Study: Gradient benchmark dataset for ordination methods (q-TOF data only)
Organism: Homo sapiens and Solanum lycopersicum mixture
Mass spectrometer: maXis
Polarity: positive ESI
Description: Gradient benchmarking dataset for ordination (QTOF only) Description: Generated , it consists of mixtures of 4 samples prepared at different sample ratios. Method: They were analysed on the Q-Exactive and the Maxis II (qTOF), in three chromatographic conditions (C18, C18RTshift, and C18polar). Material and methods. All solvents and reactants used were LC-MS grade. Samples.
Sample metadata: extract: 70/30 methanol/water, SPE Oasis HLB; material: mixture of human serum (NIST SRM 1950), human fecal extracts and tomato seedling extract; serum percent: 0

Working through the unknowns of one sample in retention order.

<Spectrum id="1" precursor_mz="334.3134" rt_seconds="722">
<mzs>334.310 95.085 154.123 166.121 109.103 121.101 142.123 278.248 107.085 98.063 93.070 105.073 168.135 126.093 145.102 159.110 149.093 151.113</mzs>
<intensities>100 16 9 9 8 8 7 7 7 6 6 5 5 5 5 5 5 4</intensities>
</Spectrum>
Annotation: Ion formula C22H40NO+; adduct and structure open. This scan alone may not settle the call.

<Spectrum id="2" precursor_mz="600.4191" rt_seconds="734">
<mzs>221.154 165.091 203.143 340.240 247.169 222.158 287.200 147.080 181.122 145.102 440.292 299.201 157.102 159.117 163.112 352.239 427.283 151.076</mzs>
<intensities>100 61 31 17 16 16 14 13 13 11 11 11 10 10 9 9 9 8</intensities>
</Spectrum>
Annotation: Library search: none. No confident formula. Fragments with one fitting formula: 163.112 C11H15O+, 159.117 C12H15+, 157.102 C12H13+, 151.076 C9H11O2+.

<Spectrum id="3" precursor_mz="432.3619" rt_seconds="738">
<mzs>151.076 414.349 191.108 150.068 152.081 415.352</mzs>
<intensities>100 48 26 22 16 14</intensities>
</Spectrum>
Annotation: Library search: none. Candidate ion formulas, none certain: C26H46N3O2+, score 0.88. If right, neutral C26H45N3O2, [M+H]+. Assuming C26H46N3O2+: main product ions: 414.349 C26H44N3O+, 191.108 C12H15O2+, 151.076 C9H11O2+. Losses from the precursor: H2O to 414.349.

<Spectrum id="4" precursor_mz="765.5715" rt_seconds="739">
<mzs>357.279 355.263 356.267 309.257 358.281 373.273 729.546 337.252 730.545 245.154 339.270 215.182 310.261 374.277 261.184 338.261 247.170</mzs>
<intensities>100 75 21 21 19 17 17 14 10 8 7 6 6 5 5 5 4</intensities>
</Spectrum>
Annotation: Ion formula probably C48H77O7+. Confidence 0.51.
Structure candidates for C48H76O7 [M+H]+, most likely first: CC(CCC(=O)OC1CCC2(C)C(CCC3C2CC(O)C2(C)C(C(C)CCC(=O)O)CCC32)C1)C1CCC2C3CCC4CC(O)CCC4(C)C3CC(=O)C12C (0.15) | none of these (0.85)
Peak assignments: 245.154 C16H21O2+ | 247.170 C16H23O2+ | 261.184 C17H25O2+ | 309.257 C23H33+ | 337.252 C24H33O+ | 339.270 C24H35O+ | 355.263 C24H35O2+ | 357.279 C24H37O2+ | 373.273 C24H37O3+ | 729.546 C48H73O5+ loss of 2 H2O

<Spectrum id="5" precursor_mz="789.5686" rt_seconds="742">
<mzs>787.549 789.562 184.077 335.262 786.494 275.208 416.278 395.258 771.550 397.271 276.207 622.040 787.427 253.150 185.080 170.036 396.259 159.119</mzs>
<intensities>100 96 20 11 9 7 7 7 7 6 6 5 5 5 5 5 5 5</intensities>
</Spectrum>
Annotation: Ion formula probably C48H78NaO7+. This ion alone may not settle the call.

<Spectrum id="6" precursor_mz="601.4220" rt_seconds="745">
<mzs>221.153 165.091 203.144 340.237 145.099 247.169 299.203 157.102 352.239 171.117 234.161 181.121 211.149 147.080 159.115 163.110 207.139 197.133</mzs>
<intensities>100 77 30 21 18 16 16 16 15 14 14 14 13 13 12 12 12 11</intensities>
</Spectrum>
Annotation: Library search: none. No confident formula. Fragments with one fitting formula: 171.117 C13H15+, 157.102 C12H13+.

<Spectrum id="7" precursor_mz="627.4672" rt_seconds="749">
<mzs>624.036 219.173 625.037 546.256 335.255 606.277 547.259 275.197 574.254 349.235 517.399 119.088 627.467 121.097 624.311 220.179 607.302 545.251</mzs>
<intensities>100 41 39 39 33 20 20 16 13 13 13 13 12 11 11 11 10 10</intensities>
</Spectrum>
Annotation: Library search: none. No confident formula. Fragments with one fitting formula: 121.097 C4H13N2O2+.

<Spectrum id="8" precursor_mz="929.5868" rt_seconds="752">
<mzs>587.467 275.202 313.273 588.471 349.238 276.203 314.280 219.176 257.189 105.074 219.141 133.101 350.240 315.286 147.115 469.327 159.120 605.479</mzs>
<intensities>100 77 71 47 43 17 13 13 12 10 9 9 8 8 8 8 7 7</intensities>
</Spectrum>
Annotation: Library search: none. No confident formula. Fragments with one fitting formula: 133.101 C10H13+.

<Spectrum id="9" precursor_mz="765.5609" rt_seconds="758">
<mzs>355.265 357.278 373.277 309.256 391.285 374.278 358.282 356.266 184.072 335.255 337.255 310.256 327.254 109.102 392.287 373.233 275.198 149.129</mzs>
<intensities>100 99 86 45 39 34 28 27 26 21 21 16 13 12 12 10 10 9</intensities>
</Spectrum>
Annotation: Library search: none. No confident formula. Fragments with one fitting formula: 149.129 C6H17N2O2+, 109.102 C8H13+.

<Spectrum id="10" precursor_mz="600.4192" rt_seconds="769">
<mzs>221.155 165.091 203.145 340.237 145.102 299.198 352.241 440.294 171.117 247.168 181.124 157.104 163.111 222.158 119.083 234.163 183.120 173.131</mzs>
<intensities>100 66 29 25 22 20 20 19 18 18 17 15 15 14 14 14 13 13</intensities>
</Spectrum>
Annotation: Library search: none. No confident formula. Fragments with one fitting formula: 171.117 C13H15+, 145.102 C11H13+.

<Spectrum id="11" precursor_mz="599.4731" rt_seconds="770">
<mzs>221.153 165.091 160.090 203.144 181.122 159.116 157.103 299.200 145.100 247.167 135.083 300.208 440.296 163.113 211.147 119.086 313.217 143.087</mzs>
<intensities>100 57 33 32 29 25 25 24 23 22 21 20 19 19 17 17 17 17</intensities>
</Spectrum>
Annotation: Ion formula probably C38H63O5+. This scan alone may not settle the call. Confidence 0.81.
Peak assignments: 119.086 C9H11+ | 145.100 C11H13+ | 159.116 C12H15+ | 165.091 C10H13O2+ | 181.122 C11H17O2+ | 203.144 C14H19O+ | 221.153 C14H21O2+ | 300.208 C20H28O2+• | 313.217 C21H29O2+

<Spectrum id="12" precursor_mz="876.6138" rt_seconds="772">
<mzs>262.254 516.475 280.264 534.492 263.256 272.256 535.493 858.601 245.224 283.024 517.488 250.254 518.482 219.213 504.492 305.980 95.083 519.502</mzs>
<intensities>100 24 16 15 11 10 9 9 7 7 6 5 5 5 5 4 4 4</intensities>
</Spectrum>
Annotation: Tentatively the lipid Hex2Cer 34:2;O3 (C46H85NO14, [M+H]+). This scan alone may not settle the call. Confidence 0.79.
Peak assignments: 250.254 C17H32N+ | 262.254 C18H32N+ | 280.264 C18H34NO+

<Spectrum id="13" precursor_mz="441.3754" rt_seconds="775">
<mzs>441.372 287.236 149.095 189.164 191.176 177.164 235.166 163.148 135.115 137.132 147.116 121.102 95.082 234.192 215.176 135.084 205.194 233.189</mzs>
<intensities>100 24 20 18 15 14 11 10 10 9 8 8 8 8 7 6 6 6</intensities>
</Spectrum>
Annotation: Likely formula C30H48O2 ([M+H]+, ion C30H49O2+).

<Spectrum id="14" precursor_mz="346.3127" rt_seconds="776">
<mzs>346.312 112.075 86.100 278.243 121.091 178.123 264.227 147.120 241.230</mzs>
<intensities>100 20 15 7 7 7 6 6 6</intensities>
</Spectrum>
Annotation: Ion formula probably C23H40NO+.

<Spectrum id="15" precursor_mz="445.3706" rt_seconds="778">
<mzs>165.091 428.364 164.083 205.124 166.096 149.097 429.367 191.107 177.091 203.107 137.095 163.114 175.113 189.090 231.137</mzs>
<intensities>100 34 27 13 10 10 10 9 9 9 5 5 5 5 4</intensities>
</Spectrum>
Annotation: Likely formula C29H48O3 ([M+H]+, ion C29H49O3+). Class: Prenol lipids. Confidence 0.86.
Structure candidates for C29H48O3 [M+H]+, most likely first: Cc1c(C)c2c(c(C)c1O)CC(=O)C(C)(CCCC(C)CCCC(C)CCCC(C)C)O2 (0.17) | Cc1c(C)c2c(c(C)c1O)CCC(C)(CCCC(C)CCCC(C)CCCC1(C)CO1)O2 (in silico) (0.06) | none of these (0.77)
Peak assignments: 164.083 C10H12O2+• | 165.091 C10H13O2+ | 177.091 C11H13O2+ | 189.090 C12H13O2+ | 191.107 C12H15O2+ | 203.107 C13H15O2+ | 428.364 C29H48O2+•

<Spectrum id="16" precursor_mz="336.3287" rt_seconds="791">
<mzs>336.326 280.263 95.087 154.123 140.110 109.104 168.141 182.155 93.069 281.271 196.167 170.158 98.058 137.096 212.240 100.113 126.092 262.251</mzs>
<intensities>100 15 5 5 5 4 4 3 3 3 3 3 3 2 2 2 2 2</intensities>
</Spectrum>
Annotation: Ion formula C22H42NO+; adduct and structure open. This scan alone may not settle the call.

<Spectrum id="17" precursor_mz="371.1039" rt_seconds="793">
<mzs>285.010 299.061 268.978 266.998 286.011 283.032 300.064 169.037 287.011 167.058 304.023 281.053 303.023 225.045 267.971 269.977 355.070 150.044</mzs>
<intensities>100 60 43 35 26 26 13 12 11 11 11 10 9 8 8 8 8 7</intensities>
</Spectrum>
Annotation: Reads as siloxane background ion. Confidence 0.95.

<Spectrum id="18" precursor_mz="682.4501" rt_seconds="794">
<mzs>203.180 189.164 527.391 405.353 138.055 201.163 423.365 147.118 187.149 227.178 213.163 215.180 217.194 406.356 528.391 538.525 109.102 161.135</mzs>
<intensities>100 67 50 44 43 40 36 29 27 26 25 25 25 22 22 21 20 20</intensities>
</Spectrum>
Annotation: [M+H]+ of C44H59NO5; a weak lead is 7-Epizucchini factor A, CC1(COC(=O)c2ccccc2)CCC2(C)CCC3(C)C4=C(CCC3(C)C2C1)C1(C)CCC(OC(=O)c2ccc(N)cc2)C(C)(C)C1CC4O or something close to it. Confidence 0.51.
Structure candidates for C44H59NO5 [M+H]+, most likely first: 7-Epizucchini factor A, CC1(COC(=O)c2ccccc2)CCC2(C)CCC3(C)C4=C(CCC3(C)C2C1)C1(C)CCC(OC(=O)c2ccc(N)cc2)C(C)(C)C1CC4O (0.29) | none of these (0.71)
Peak assignments: 109.102 C8H13+ | 138.055 C7H8NO2+ | 187.149 C14H19+ | 189.164 C14H21+ | 201.163 C15H21+ | 203.180 C15H23+ | 215.180 C16H23+ | 405.353 C30H45+ | 527.391 C37H51O2+

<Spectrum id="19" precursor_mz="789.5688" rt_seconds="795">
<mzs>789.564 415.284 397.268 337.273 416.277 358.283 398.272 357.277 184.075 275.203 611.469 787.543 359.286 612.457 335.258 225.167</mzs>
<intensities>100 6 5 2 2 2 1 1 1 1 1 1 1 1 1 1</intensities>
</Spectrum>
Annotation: [M+Na]+ of C48H78O7; a weak lead is CC(CCC(=O)OC1CCC2(C)C(C1)CC(O)C1C2CCC2(C)C(C(C)CCC(=O)O)CCC12)C1CCC2C3C(O)CC4CC(O)CCC4(C)C3CCC12C or something close to it. Class: Steroids and steroid derivatives. Confidence 0.50.
Structure candidates for C48H78O7 [M+Na]+, most likely first: CC(CCC(=O)O)C1CCC2C3C(O)CC4CC(OC(=O)CCC(C)C5CCC6C7CCC8CC(O)CCC8(C)C7CC(O)C56C)CCC4(C)C3CCC12C (0.30) | CC(CCC(=O)OC1CCC2(C)C(C1)CC(O)C1C2CCC2(C)C(C(C)CCC(=O)O)CCC12)C1CCC2C3C(O)CC4CC(O)CCC4(C)C3CCC12C (0.12) | CC(CCC(=O)OC1CC2CC(O)CCC2(C)C2CCC3(C)C(C(C)CCC(=O)O)CCC3C12)C1CCC2C3C(O)CC4CC(O)CCC4(C)C3CCC12C (0.07) | CC(CCC(=O)OC(=O)CCC(C)C1CCC2C3C(O)CC4CC(O)CCC4(C)C3CCC12C)C1CCC2C3C(O)CC4CC(O)CCC4(C)C3CCC12C (0.04) | CC(CCC(=O)OC1CCC2(C)C(CCC3C2CC(O)C2(C)C(C(C)CCC(=O)O)CCC32)C1)C1CCC2C3CCC4CC(O)CCC4(C)C3CC(O)C12C (0.04) | none of these (0.43)
Peak assignments: 335.258 C21H35O3+ | 357.277 C22H38NaO2+ | 611.469 C39H63O5+ | 789.564 precursor

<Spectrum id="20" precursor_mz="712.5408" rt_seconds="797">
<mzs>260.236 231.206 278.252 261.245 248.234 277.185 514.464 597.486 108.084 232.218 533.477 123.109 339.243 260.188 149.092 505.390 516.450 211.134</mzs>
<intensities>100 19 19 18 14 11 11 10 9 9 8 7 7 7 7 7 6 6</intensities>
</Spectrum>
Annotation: Tentatively the lipid HexCer 34:3;O3 (C40H73NO9, [M+H]+). This scan alone may not settle the call. Confidence 0.69.
Peak assignments: 211.134 C12H19O3+ | 261.245 C18H31N+• | 505.390 C31H53O5+ | 514.464 C34H60NO2+ | 533.477 C31H65O6+ | 597.486 C39H65O4+

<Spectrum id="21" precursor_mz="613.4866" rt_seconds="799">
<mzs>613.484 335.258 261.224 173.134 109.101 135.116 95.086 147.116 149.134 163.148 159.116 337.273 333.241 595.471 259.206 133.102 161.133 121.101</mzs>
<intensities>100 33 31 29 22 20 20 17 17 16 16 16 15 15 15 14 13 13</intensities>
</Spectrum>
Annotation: Ion formula probably C39H65O5+.

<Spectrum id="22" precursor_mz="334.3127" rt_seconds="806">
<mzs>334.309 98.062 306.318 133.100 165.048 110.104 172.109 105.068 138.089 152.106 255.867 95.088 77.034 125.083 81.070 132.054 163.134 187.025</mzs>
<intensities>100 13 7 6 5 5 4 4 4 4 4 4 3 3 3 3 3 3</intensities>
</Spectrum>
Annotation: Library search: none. No confident formula. Fragments with one fitting formula: 81.070 C6H9+.

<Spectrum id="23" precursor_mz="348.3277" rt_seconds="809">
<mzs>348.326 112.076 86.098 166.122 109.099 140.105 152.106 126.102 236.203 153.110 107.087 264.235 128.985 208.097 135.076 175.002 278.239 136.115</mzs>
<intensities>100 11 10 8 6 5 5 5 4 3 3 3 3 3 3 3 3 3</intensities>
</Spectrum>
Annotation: Ion formula probably C23H42NO+.

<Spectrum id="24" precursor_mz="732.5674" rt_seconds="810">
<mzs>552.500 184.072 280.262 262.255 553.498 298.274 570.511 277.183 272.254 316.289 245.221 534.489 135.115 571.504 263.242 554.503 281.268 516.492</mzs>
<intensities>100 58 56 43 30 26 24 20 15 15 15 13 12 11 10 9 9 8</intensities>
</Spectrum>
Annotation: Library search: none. No confident formula. Losses from the precursor: C6H10O5 to 570.511, C6H12O6 to 552.500.

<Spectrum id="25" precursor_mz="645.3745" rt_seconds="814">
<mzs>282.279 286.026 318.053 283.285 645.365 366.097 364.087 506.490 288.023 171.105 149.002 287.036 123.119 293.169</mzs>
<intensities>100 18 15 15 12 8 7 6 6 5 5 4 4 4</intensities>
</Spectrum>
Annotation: Likely formula C36H53ClN2O6 ([M+H]+, ion C36H54ClN2O6+). Confidence 0.76.
Structure candidates for C36H53ClN2O6 [M+H]+, most likely first: CCCCCCCCCCCCCCCC(=O)NCCOCc1nc(C)c(C(=O)OC)c(-c2ccccc2Cl)c1C(=O)OCC (in silico) (0.23) | none of these (0.77)
Peak assignments: 282.279 C18H36NO+ | 286.026 C15H9ClNO3+ | 318.053 C16H13ClNO4+ | 645.365 precursor
